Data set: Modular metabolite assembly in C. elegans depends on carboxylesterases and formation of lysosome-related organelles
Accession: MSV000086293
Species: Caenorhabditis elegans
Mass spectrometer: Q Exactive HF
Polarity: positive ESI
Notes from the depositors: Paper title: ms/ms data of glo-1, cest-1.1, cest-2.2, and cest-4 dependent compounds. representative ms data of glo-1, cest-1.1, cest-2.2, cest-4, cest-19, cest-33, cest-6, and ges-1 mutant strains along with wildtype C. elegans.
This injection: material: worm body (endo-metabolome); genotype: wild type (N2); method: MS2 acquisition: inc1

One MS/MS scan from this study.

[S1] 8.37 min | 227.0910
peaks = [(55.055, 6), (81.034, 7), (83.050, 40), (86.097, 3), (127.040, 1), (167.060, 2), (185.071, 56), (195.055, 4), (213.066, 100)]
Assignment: Ion formula probably C11H15O5+. The call may need more than this one scan. Much of the strong signal is not assigned to this ion.
